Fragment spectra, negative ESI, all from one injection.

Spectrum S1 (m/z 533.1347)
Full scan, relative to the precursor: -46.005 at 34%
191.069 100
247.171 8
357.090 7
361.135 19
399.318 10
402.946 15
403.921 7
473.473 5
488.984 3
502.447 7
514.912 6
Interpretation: Candidate ion formulas, none certain: C23H25N4O9S- 0.09. Observed at 17.8 min. Collision energy 35.

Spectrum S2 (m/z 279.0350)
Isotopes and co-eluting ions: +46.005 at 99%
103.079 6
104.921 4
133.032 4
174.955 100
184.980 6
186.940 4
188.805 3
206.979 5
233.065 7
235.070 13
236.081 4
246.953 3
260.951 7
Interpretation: Likely inorganic or metal-containing ion. Observed at 17.5 min. Collision energy 35.

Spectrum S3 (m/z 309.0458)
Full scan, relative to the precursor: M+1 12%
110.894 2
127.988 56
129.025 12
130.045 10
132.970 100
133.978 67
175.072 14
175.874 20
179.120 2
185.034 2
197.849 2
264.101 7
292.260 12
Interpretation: Likely inorganic or metal-containing ion. Observed at 17.9 min. Collision energy 35.

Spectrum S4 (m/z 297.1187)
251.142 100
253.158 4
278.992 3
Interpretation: Candidate ion formulas, none certain: C16H17N4S- 0.11. Observed at 17.7 min. Collision energy 35.

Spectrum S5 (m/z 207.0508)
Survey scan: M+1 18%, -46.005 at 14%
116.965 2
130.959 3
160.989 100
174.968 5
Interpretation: Tentative composition C7H11O7-. Some main peaks are unassigned, so the spectrum may be mixed. Observed at 17.5 min. Collision energy 35.

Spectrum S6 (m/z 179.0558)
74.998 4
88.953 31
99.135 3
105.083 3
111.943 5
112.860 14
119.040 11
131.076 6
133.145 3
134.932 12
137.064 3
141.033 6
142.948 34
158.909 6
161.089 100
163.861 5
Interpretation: Tentative composition C6H11O6-. This scan alone may not settle the call. Some main peaks are unassigned, so the spectrum may be mixed. The spectrum may be mixed. Observed at 18.0 min. Collision energy 35.

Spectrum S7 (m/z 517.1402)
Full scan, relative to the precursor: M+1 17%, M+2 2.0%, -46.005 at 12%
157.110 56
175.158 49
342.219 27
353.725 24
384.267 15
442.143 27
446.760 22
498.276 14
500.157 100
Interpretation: Tentative composition C18H29O17-. This scan alone may not settle the call. Some main peaks are unassigned, so the spectrum may be mixed. Observed at 17.9 min. Collision energy 35.

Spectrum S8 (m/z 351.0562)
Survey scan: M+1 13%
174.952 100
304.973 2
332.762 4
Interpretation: Likely inorganic or metal-containing ion. Observed at 17.6 min. Collision energy 35.

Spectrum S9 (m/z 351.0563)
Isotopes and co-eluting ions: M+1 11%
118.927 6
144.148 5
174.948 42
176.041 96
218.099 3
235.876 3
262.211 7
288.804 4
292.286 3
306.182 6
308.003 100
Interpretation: Tentative composition C12H15O12-. This scan alone may not settle the call. Some main peaks are unassigned, so the spectrum may be mixed. Observed at 17.8 min. Collision energy 35.

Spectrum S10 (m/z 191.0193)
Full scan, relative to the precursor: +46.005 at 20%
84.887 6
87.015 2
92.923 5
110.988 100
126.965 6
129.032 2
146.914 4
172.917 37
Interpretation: Tentative composition C6H7O7-. This scan alone may not settle the call. Some main peaks are unassigned, so the spectrum may be mixed. Observed at 17.8 min. Collision energy 35.

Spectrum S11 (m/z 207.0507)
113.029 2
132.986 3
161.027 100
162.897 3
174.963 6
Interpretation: Tentative composition C7H11O7-. This scan alone may not settle the call. Some main peaks are unassigned, so the spectrum may be mixed. The spectrum may be mixed. Observed at 18.1 min. Collision energy 35.

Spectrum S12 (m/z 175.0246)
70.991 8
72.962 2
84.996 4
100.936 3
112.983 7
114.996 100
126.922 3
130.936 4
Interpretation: Tentative composition C6H7O6-. This scan alone may not settle the call. Some main peaks are unassigned, so the spectrum may be mixed. Observed at 17.7 min. Collision energy 35.

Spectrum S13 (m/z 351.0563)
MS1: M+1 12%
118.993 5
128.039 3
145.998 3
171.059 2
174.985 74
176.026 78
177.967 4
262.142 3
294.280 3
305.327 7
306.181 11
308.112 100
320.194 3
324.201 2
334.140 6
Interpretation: Tentative composition C12H15O12-. This scan alone may not settle the call. Some main peaks are unassigned, so the spectrum may be mixed. Observed at 17.9 min. Collision energy 35.

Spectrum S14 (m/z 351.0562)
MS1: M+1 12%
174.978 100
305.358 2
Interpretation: Likely inorganic or metal-containing ion. Observed at 18.2 min. Collision energy 35.

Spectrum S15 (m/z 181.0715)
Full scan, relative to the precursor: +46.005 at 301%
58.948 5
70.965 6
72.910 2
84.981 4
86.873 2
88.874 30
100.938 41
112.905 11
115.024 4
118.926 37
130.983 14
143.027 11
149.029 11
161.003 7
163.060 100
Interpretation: Tentative composition C6H13O6-. Some main peaks are unassigned, so the spectrum may be mixed. Observed at 17.9 min. Collision energy 35.

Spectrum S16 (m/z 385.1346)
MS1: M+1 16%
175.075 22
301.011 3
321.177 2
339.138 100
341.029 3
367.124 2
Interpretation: Candidate ion formulas, none certain: C25H22O2P- 0.55. Observed at 18.2 min. Collision energy 35.

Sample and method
Listed for the study as a whole: Petroselinum crispum, blank sample
Mass spectrometer: LTQ-FT (Thermo Fisher Scientific)
This injection: cultivar: Paramount; organism: Petroselinum crispum; treatment: cultivation shelf grown; tissue: shoot
Title: LC-MS analysis of parsley
Repository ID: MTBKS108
